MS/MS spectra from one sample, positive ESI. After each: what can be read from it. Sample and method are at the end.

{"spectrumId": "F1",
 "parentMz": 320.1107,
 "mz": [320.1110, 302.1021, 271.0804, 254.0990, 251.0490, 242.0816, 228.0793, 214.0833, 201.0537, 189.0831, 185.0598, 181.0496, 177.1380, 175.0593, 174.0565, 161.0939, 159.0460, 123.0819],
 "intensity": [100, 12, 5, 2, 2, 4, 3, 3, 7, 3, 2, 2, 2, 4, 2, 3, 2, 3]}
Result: Likely formula C14H19NO6 ([M+Na]+, ion C14H19NNaO6+). This scan alone may not settle the call. Confidence 0.75. Elutes at 2.4 min.
Peak formulas, by exact mass: 161.0939: C9H14NaO+ (loss of C5H5NO5); 175.0593: C7H11O5+ (loss of C7H8NNaO); 181.0496: C9H9O4+ (loss of C5H10NNaO2); 185.0598: C12H9O2+ (loss of C2H10NNaO4); 201.0537: C12H9O3+ (loss of C2H10NNaO3); 214.0833: C11H13NNaO2+ (loss of C3H6O4); 242.0816: C14H12NO3+ (loss of H7NaO3); 254.0990: C10H17NNaO5+ (loss of C4H2O); 320.1110: C14H19NNaO6+ (precursor)

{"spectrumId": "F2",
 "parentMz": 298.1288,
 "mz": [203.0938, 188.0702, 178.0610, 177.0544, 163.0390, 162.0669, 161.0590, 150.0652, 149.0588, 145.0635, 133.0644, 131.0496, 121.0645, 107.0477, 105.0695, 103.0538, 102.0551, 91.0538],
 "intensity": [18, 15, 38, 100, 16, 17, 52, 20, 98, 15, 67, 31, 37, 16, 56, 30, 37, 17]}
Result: Likely formula C14H19NO6 ([M+H]+, ion C14H20NO6+). Confidence 0.74. Elutes at 2.4 min.
Peak formulas, by exact mass: 91.0538: C7H7+; 102.0551: C4H8NO2+ (loss of C10H12O4); 103.0538: C8H7+ (loss of C6H13NO6); 105.0695: C8H9+ (loss of C6H11NO6); 107.0477: C7H7O+ (loss of C7H13NO5); 121.0645: C8H9O+ (loss of C6H11NO5); 131.0496: C9H7O+ (loss of C5H13NO5); 133.0644: C9H9O+ (loss of C5H11NO5); 145.0635: C10H9O+ (loss of C4H11NO5); 149.0588: C9H9O2+ (loss of C5H11NO4); 161.0590: C10H9O2+ (loss of C4H11NO4); 163.0390: C9H7O3+ (loss of C5H13NO3); 177.0544: C10H9O3+ (loss of C4H11NO3); 188.0702: C11H10NO2+ (loss of C3H10O4)
Candidates for C14H19NO6 [M+H]+, with the chance of each: Triticone E, CCC=C1C=CC(=O)C(O)C12C(=O)N(OC)C(C)(O)C2O, p=21%; CNC(=O)OC1OC=C(C(=O)OC)C2CC=C(COC)C12, p=15%; CCOC(=O)C1=COC(OC(=O)NC)C2C(CO)=CCC12, p=5%; none of these, p=59%

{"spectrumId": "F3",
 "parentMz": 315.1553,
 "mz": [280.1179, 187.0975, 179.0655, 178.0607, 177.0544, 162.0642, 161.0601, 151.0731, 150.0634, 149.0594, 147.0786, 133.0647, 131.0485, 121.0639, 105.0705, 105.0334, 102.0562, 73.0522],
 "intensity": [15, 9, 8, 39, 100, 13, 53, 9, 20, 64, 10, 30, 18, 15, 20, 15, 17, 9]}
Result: Tentative composition C14H23N2O6+. Another ion of the same compound would help confirm this. Confidence 0.65. Elutes at 2.4 min.
Peak formulas, by exact mass: 105.0334: C7H5O+; 105.0705: C8H9+; 121.0639: C8H9O+ (loss of C6H14N2O5); 131.0485: C9H7O+ (loss of C5H16N2O5); 133.0647: C9H9O+ (loss of C5H14N2O5); 149.0594: C9H9O2+ (loss of C5H14N2O4); 161.0601: C10H9O2+ (loss of C4H14N2O4); 187.0975: C9H15O4+ (loss of C5H8N2O2); 280.1179: C14H18NO5+ (loss of H2O + NH3)

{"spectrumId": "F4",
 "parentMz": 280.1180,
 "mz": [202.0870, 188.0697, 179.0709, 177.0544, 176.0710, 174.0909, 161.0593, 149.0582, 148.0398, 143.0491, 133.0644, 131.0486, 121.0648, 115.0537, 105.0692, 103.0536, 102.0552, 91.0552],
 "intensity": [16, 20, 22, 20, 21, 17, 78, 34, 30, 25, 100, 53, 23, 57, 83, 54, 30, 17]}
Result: Likely formula C14H17NO5 ([M+H]+, ion C14H18NO5+). Confidence 0.82. Elutes at 2.4 min.
Peak formulas, by exact mass: 91.0552: C7H7+ (loss of C7H11NO5); 102.0552: C4H8NO2+ (loss of C10H10O3); 103.0536: C8H7+ (loss of C6H11NO5); 105.0692: C8H9+ (loss of C6H9NO5); 115.0537: C9H7+ (loss of C5H11NO5); 121.0648: C8H9O+ (loss of C6H9NO4); 131.0486: C9H7O+ (loss of C5H11NO4); 133.0644: C9H9O+ (loss of C5H9NO4); 143.0491: C10H7O+ (loss of C4H11NO4); 148.0398: C8H6NO2+ (loss of C6H12O3); 149.0582: C9H9O2+ (loss of C5H9NO3); 161.0593: C10H9O2+ (loss of C4H9NO3); 174.0909: C11H12NO+ (loss of C3H6O4); 176.0710: C10H10NO2+ (loss of C4H8O3); 177.0544: C10H9O3+ (loss of C4H9NO2); 179.0709: C10H11O3+ (loss of C4H7NO2); 188.0697: C11H10NO2+ (loss of C3H8O3); 202.0870: C12H12NO2+ (loss of C2H6O3)

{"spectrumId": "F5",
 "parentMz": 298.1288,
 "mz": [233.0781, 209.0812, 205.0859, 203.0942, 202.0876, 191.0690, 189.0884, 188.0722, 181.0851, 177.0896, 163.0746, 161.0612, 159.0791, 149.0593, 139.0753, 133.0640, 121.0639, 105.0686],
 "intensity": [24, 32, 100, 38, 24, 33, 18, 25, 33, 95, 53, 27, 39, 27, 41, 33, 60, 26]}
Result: Likely formula C14H19NO6 ([M+H]+, ion C14H20NO6+). Confidence 0.74. Elutes at 2.5 min.
Peak formulas, by exact mass: 105.0686: C8H9+ (loss of C6H11NO6); 121.0639: C8H9O+ (loss of C6H11NO5); 133.0640: C9H9O+ (loss of C5H11NO5); 139.0753: C8H11O2+ (loss of C6H9NO4); 149.0593: C9H9O2+ (loss of C5H11NO4); 159.0791: C11H11O+ (loss of C3H9NO5); 163.0746: C10H11O2+ (loss of C4H9NO4); 177.0896: C11H13O2+ (loss of C3H7NO4); 181.0851: C10H13O3+ (loss of C4H7NO3); 191.0690: C11H11O3+ (loss of C3H9NO3); 205.0859: C12H13O3+ (loss of C2H7NO3)
Candidates for C14H19NO6 [M+H]+, with the chance of each: Triticone E, CCC=C1C=CC(=O)C(O)C12C(=O)N(OC)C(C)(O)C2O, p=39%; CC=CC1C=CC(=O)C(O)C12C(=O)N(OC)C(C)(O)C2O, p=6%; CCC12OC1CC1C(C(=O)OC)=COC(OC(=O)NC)C12, p=3%; none of these, p=52%

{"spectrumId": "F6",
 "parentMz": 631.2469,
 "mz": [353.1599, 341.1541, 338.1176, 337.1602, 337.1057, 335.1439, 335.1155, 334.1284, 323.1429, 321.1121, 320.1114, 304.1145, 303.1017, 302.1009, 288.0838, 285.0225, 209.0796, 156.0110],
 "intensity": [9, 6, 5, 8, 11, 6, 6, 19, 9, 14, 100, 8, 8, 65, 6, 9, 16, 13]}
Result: Tentative composition C29H40N2NaO12+. Confidence 0.55. Elutes at 2.8 min.
Peak formulas, by exact mass: 304.1145: C14H19NNaO5+; 334.1284: C17H20NO6+; 353.1599: C18H25O7+

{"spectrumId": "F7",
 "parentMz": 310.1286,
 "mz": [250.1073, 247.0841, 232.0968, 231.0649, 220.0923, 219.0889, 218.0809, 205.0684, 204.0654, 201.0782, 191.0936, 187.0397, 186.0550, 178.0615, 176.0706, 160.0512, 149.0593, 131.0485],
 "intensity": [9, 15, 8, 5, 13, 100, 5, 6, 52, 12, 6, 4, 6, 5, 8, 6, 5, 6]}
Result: Tentative composition C15H20NO6+. Confidence 0.70. Elutes at 2.9 min.
Peak formulas, by exact mass: 131.0485: C9H7O+ (loss of C6H13NO5); 149.0593: C9H9O2+ (loss of C6H11NO4); 176.0706: C10H10NO2+ (loss of C5H10O4); 204.0654: C11H10NO3+ (loss of C4H10O3); 218.0809: C12H12NO3+ (loss of C3H8O3); 231.0649: C13H11O4+ (loss of C2H9NO2); 232.0968: C13H14NO3+ (loss of C2H6O3); 250.1073: C13H16NO4+ (loss of C2H4O2)

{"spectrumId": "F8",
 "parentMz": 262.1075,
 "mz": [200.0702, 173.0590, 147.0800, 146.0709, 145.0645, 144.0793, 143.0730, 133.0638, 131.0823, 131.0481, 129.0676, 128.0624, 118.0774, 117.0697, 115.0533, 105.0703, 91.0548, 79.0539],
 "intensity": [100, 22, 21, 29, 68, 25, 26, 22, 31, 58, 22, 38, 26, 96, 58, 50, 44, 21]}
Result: Likely formula C14H15NO4 ([M+H]+, ion C14H16NO4+). Confidence 0.80. Elutes at 3.1 min.
Peak formulas, by exact mass: 79.0539: C6H7+ (loss of C8H9NO4); 91.0548: C7H7+ (loss of C7H9NO4); 105.0703: C8H9+ (loss of C6H7NO4); 115.0533: C9H7+ (loss of C5H9NO4); 117.0697: C9H9+ (loss of C5H7NO4); 131.0481: C9H7O+ (loss of C5H9NO3); 133.0638: C9H9O+ (loss of C5H7NO3); 144.0793: C10H10N+ (loss of C4H6O4); 145.0645: C10H9O+ (loss of C4H7NO3); 147.0800: C10H11O+ (loss of C4H5NO3); 173.0590: C11H9O2+ (loss of C3H7NO2); 200.0702: C12H10NO2+ (loss of C2H6O2)

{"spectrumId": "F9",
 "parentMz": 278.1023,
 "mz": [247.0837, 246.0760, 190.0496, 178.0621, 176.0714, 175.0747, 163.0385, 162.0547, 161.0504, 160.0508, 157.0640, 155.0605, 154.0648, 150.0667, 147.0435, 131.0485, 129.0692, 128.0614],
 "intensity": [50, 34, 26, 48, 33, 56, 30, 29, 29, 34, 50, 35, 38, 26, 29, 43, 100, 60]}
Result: Likely formula C14H15NO5 ([M+H]+, ion C14H16NO5+). Confidence 0.89. Elutes at 3.2 min.
Peak formulas, by exact mass: 129.0692: C10H9+ (loss of C4H7NO5); 131.0485: C9H7O+ (loss of C5H9NO4); 147.0435: C9H7O2+ (loss of C5H9NO3); 154.0648: C11H8N+ (loss of C3H8O5); 157.0640: C11H9O+ (loss of C3H7NO4); 162.0547: C9H8NO2+ (loss of C5H8O3); 163.0385: C9H7O3+ (loss of C5H9NO2); 175.0747: C11H11O2+ (loss of C3H5NO3); 176.0714: C10H10NO2+ (loss of C4H6O3); 190.0496: C10H8NO3+ (loss of C4H8O2); 246.0760: C13H12NO4+ (loss of CH4O)
Candidates for C14H15NO5 [M+H]+, with the chance of each: Triticone A, C=C1C(=O)C2(C(=O)N1OC)C(=CCC)C=CC(=O)C2O, p=36%; none of these, p=64%

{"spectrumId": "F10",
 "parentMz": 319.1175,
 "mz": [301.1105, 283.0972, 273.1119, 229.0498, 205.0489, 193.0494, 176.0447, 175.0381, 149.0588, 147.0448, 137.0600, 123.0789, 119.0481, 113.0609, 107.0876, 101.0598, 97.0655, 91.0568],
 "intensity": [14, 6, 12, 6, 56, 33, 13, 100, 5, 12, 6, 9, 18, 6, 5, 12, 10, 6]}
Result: Likely formula C17H18O6 ([M+H]+, ion C17H19O6+). Confidence 0.75. Elutes at 3.7 min.
Peak formulas, by exact mass: 97.0655: C6H9O+; 101.0598: C5H9O2+; 119.0481: C8H7O+; 137.0600: C8H9O2+ (loss of C9H10O4); 147.0448: C9H7O2+ (loss of C8H12O4); 149.0588: C9H9O2+ (loss of C8H10O4); 175.0381: C10H7O3+ (loss of C7H12O3); 193.0494: C10H9O4+ (loss of C7H10O2); 205.0489: C11H9O4+ (loss of C6H10O2); 229.0498: C13H9O4+ (loss of C4H10O2); 273.1119: C16H17O4+ (loss of CH2O2); 283.0972: C17H15O4+ (loss of 2 H2O)
Candidates for C17H18O6 [M+H]+, with the chance of each: CC(=CCc1c(O)c2c(c(C)c1C=O)COC2=O)CCC(=O)O, p=10%; none of these, p=90%

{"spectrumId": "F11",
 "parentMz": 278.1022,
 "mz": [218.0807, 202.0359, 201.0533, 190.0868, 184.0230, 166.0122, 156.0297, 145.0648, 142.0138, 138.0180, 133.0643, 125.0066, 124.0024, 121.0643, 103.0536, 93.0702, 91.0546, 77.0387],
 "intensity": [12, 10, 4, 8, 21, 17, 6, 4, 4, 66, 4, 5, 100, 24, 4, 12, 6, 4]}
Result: [M+H]+ of C14H15NO5, probably MCA17-1, CC=CC=CC=CC(O)=C1C(=O)NC(CC(=O)O)C1=O. Confidence 0.75. Elutes at 3.9 min.
Peak formulas, by exact mass: 91.0546: C7H7+ (loss of C7H9NO5); 93.0702: C7H9+ (piece *C=CC=CC=CC); 103.0536: C8H7+ (loss of C6H9NO5); 121.0643: C8H9O+ (loss of C6H7NO4); 138.0180: C6H4NO3+ (loss of C8H12O2); 156.0297: C6H6NO4+ (loss of C8H10O); 166.0122: C7H4NO4+ (loss of C7H12O); 184.0230: C7H6NO5+ (piece *C(O)=C1C(=O)NC(CC(=O)O)C1=O); 190.0868: C11H12NO2+ (loss of C3H4O3); 218.0807: C12H12NO3+ (piece *C1NC(=O)C(=C(O)C=CC=CC=CC)C1=O)
Candidates for C14H15NO5 [M+H]+, with the chance of each: MCA17-1, CC=CC=CC=CC(O)=C1C(=O)NC(CC(=O)O)C1=O, p=75%; none of these, p=25%

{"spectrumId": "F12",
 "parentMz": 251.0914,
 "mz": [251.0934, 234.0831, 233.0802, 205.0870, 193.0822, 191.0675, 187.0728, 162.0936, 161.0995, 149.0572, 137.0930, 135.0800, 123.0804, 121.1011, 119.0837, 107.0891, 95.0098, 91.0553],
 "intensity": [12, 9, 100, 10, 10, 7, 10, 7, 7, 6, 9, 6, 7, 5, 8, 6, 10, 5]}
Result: Likely formula C13H14O5 ([M+H]+, ion C13H15O5+). Confidence 0.84. Elutes at 4.0 min.
Peak formulas, by exact mass: 91.0553: C7H7+ (loss of C6H8O5); 121.1011: C9H13+ (loss of C4H2O5); 135.0800: C9H11O+ (loss of C4H4O4); 205.0870: C12H13O3+ (loss of CH2O2); 233.0802: C13H13O4+ (loss of H2O); 251.0934: C13H15O5+ (precursor)
Candidates for C13H14O5 [M+H]+, with the chance of each: Citrinin, CC1=C2C(=COC(C)C2C)C(O)=C(C(=O)O)C1=O, p=44%; CC1=C2C(=COC(C)C2C)C(=O)C(=C(O)O)C1=O, p=8%; none of these, p=48%

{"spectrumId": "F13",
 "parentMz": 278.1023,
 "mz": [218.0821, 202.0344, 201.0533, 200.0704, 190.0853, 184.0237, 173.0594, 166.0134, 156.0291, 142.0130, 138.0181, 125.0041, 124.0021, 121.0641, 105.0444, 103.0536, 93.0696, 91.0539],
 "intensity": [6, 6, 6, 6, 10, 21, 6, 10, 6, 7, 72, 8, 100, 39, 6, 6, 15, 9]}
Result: [M+H]+ of C14H15NO5, probably MCA17-1, CC=CC=CC=CC(O)=C1C(=O)NC(CC(=O)O)C1=O. Confidence 0.75. Elutes at 4.0 min.
Peak formulas, by exact mass: 91.0539: C7H7+ (loss of C7H9NO5); 93.0696: C7H9+ (piece *C=CC=CC=CC); 103.0536: C8H7+ (loss of C6H9NO5); 121.0641: C8H9O+ (loss of C6H7NO4); 138.0181: C6H4NO3+ (loss of C8H12O2); 142.0130: C5H4NO4+ (loss of C9H12O); 156.0291: C6H6NO4+ (loss of C8H10O); 166.0134: C7H4NO4+ (loss of C7H12O); 173.0594: C11H9O2+ (loss of C3H7NO3); 184.0237: C7H6NO5+ (piece *C(O)=C1C(=O)NC(CC(=O)O)C1=O); 190.0853: C11H12NO2+ (loss of C3H4O3); 200.0704: C12H10NO2+ (loss of C2H6O3); 201.0533: C12H9O3+ (loss of C2H7NO2); 218.0821: C12H12NO3+ (piece *C1NC(=O)C(=C(O)C=CC=CC=CC)C1=O)
Candidates for C14H15NO5 [M+H]+, with the chance of each: MCA17-1, CC=CC=CC=CC(O)=C1C(=O)NC(CC(=O)O)C1=O, p=75%; none of these, p=25%

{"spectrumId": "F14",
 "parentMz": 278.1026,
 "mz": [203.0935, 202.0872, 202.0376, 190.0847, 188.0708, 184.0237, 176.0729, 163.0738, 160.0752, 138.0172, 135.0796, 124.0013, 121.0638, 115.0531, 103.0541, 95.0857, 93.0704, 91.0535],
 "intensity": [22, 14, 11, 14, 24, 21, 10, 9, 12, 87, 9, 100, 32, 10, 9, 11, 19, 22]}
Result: Ion formula C14H16NO5+; adduct and structure open. Confidence 1.00. Elutes at 4.0 min.
Peak formulas, by exact mass: 91.0535: C7H7+ (loss of C7H9NO5); 93.0704: C7H9+ (loss of C7H7NO5); 95.0857: C7H11+ (loss of C7H5NO5); 103.0541: C8H7+ (loss of C6H9NO5); 115.0531: C9H7+ (loss of C5H9NO5); 121.0638: C8H9O+ (loss of C6H7NO4); 135.0796: C9H11O+ (loss of C5H5NO4); 138.0172: C6H4NO3+ (loss of C8H12O2); 160.0752: C10H10NO+ (loss of C4H6O4); 163.0738: C10H11O2+ (loss of C4H5NO3); 184.0237: C7H6NO5+ (loss of C7H10); 188.0708: C11H10NO2+ (loss of C3H6O3); 190.0847: C11H12NO2+ (loss of C3H4O3); 202.0872: C12H12NO2+ (loss of C2H4O3)

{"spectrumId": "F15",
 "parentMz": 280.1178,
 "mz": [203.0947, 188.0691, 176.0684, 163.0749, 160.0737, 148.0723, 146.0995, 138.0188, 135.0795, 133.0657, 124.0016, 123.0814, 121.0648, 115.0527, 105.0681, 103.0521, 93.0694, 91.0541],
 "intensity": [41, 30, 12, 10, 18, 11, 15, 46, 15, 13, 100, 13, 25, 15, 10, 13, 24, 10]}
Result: Likely formula C14H17NO5 ([M+H]+, ion C14H18NO5+). Confidence 0.80. Elutes at 4.2 min.
Peak formulas, by exact mass: 91.0541: C7H7+ (loss of C7H11NO5); 93.0694: C7H9+ (loss of C7H9NO5); 115.0527: C9H7+ (loss of C5H11NO5); 121.0648: C8H9O+ (loss of C6H9NO4); 133.0657: C9H9O+ (loss of C5H9NO4); 135.0795: C9H11O+ (loss of C5H7NO4); 138.0188: C6H4NO3+ (loss of C8H14O2); 163.0749: C10H11O2+ (loss of C4H7NO3); 188.0691: C11H10NO2+ (loss of C3H8O3)
Candidates for C14H17NO5 [M+H]+, with the chance of each: C=C1C(O)C2(C(=O)N1OC)C(C=CC)C=CC(=O)C2O, p=11%; Curvupallide B, C=C1C2=C(C(=O)N1OC)C(O)C(O)C(C=CC=CC)O2, p=4%; none of these, p=85%

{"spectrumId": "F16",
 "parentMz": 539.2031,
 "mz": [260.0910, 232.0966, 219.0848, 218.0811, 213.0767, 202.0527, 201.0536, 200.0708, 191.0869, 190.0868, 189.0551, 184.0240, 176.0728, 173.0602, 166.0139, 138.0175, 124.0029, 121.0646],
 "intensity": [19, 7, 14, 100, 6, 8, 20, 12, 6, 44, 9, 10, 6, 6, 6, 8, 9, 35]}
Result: Tentative formulas, best first: C28H31N2O9+ 0.10. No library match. Elutes at 4.4 min.

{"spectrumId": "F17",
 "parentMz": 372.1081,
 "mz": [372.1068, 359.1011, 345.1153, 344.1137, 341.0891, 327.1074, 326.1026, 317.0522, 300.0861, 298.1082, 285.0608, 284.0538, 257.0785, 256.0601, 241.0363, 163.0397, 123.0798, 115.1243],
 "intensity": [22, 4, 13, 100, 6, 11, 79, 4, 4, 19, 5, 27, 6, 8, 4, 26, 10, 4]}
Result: Likely formula C19H17NO7 ([M+H]+, ion C19H18NO7+). Confidence 0.90. Elutes at 4.7 min.
Peak formulas, by exact mass: 163.0397: C9H7O3+; 256.0601: C14H10NO4+ (loss of C5H8O3); 257.0785: C15H13O4+ (loss of C4H5NO3); 284.0538: C15H10NO5+ (loss of C4H8O2); 298.1082: C17H16NO4+ (loss of C2H2O3); 300.0861: C16H14NO5+ (loss of C3H4O2); 326.1026: C18H16NO5+ (loss of CH2O2); 344.1137: C18H18NO6+ (loss of CO); 372.1068: C19H18NO7+ (precursor)
Candidates for C19H17NO7 [M+H]+, with the chance of each: CCCCc1cc2c(c(O)c1OC)C(=O)c1[nH]c(C(=O)O)cc(=O)c1C2=O (in silico), p=11%; none of these, p=89%

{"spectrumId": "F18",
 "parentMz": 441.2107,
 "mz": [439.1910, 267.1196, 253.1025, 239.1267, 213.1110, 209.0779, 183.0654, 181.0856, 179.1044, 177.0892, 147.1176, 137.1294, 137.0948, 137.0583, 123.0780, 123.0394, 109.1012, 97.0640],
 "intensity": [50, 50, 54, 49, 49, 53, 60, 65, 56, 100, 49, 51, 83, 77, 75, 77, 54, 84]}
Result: Tentative composition C20H34NaO9+. This scan alone may not settle the call. Confidence 0.65. Elutes at 5.6 min.
Peak formulas, by exact mass: 97.0640: C6H9O+; 109.1012: C8H13+; 137.0583: C8H9O2+; 137.0948: C9H13O+; 147.1176: C11H15+; 179.1044: C9H16NaO2+; 181.0856: C10H13O3+; 183.0654: C9H11O4+; 253.1025: C11H18NaO5+ (loss of C9H16O4); 267.1196: C12H20NaO5+ (loss of C8H14O4)

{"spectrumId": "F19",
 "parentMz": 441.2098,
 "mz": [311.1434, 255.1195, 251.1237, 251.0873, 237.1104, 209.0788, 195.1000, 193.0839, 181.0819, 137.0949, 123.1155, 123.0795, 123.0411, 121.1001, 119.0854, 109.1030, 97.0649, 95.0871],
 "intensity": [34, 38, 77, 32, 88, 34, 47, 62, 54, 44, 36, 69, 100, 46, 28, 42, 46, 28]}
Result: Tentative composition C20H34NaO9+. This scan alone may not settle the call. Confidence 0.67. Elutes at 5.9 min.
Peak formulas, by exact mass: 97.0649: C6H9O+; 119.0854: C9H11+; 121.1001: C9H13+; 137.0949: C9H13O+; 181.0819: C8H14NaO3+; 251.0873: C11H16NaO5+ (loss of C9H18O4); 251.1237: C12H20NaO4+ (loss of C8H14O5); 255.1195: C11H20NaO5+ (loss of C9H14O4); 311.1434: C14H24NaO6+ (loss of C6H10O3)

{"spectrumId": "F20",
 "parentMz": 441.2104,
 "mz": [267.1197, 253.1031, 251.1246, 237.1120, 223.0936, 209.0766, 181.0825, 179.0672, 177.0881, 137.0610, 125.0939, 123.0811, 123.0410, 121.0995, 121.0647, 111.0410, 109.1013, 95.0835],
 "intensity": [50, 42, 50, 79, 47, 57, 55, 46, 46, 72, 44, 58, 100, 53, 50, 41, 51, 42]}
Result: Tentative composition C20H34NaO9+. This scan alone may not settle the call. Confidence 0.61. Elutes at 5.9 min.
Peak formulas, by exact mass: 109.1013: C8H13+; 111.0410: C4H8NaO2+; 121.0647: C8H9O+; 125.0939: C6H14NaO+; 177.0881: C9H14NaO2+; 179.0672: C8H12NaO3+; 181.0825: C8H14NaO3+; 223.0936: C10H16NaO4+; 237.1120: C13H17O4+; 251.1246: C12H20NaO4+ (loss of C8H14O5); 253.1031: C11H18NaO5+ (loss of C9H16O4); 267.1197: C12H20NaO5+ (loss of C8H14O4)

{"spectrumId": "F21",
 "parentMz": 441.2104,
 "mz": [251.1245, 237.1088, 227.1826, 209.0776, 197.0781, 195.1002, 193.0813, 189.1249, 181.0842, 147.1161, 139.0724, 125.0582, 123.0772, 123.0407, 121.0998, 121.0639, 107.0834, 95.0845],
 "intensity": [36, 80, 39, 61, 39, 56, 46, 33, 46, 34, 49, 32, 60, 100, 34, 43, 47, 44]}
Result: Tentative composition C20H34NaO9+. This scan alone may not settle the call. Confidence 0.79. Elutes at 5.9 min.
Peak formulas, by exact mass: 95.0845: C7H11+; 121.0639: C8H9O+; 139.0724: C6H12NaO2+; 147.1161: C11H15+; 189.1249: C11H18NaO+; 197.0781: C8H14NaO4+; 237.1088: C11H18NaO4+; 251.1245: C12H20NaO4+ (loss of C8H14O5)

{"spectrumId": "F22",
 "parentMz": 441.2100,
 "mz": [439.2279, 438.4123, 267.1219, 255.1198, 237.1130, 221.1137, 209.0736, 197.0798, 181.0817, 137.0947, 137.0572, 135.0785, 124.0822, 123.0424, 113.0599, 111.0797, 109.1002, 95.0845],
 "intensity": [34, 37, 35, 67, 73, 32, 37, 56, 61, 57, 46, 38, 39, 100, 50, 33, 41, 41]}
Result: Tentative composition C20H34NaO9+. This scan alone may not settle the call. Confidence 0.79. Elutes at 6.0 min.
Peak formulas, by exact mass: 95.0845: C7H11+; 109.1002: C8H13+; 111.0797: C7H11O+; 113.0599: C6H9O2+; 135.0785: C7H12NaO+; 137.0572: C6H10NaO2+; 181.0817: C8H14NaO3+; 197.0798: C10H13O4+; 221.1137: C11H18NaO3+; 237.1130: C13H17O4+; 255.1198: C11H20NaO5+ (loss of C9H14O4)

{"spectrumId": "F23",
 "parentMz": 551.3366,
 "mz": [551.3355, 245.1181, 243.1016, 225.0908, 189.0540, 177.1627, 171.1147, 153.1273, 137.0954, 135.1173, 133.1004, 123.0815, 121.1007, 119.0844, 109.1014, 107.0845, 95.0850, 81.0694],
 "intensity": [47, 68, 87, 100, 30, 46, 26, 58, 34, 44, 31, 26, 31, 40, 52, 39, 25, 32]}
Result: Likely formula C34H46O6 ([M+H]+, ion C34H47O6+). Confidence 0.75. Elutes at 6.3 min.
Peak formulas, by exact mass: 81.0694: C6H9+; 95.0850: C7H11+; 107.0845: C8H11+; 109.1014: C8H13+; 119.0844: C9H11+; 121.1007: C9H13+; 133.1004: C10H13+; 135.1173: C10H15+; 137.0954: C9H13O+; 153.1273: C10H17O+; 177.1627: C13H21+; 189.0540: C11H9O3+; 225.0908: C15H13O2+; 243.1016: C15H15O3+; 245.1181: C15H17O3+; 551.3355: C34H47O6+ (precursor)

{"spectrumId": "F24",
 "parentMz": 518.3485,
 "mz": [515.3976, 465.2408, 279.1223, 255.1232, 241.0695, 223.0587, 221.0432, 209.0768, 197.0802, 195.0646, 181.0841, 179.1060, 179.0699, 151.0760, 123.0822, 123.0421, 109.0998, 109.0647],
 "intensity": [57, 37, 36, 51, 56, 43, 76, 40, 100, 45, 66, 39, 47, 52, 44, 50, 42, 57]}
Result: No formula scored well. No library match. Elutes at 6.3 min.

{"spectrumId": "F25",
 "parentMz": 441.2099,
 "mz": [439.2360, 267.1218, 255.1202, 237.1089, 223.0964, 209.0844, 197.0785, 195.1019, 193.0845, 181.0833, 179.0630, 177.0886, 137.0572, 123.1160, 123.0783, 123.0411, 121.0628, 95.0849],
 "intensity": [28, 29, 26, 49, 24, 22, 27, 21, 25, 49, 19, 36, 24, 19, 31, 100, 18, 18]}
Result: Likely formula C20H34O9 ([M+Na]+, ion C20H34NaO9+). This scan alone may not settle the call. Confidence 0.81. Elutes at 6.5 min.
Peak formulas, by exact mass: 95.0849: C7H11+; 121.0628: C6H10NaO+; 123.1160: C9H15+; 137.0572: C6H10NaO2+; 177.0886: C9H14NaO2+; 181.0833: C8H14NaO3+; 195.1019: C11H15O3+; 197.0785: C8H14NaO4+; 223.0964: C12H15O4+; 237.1089: C11H18NaO4+

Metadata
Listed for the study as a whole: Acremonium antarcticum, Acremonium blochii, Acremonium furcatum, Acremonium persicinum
MS platform: impact HD
Preparation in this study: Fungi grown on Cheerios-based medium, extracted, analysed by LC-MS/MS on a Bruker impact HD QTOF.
This injection: medium: Cheerios-based medium; method: LC-MS/MS, Bruker impact HD
Data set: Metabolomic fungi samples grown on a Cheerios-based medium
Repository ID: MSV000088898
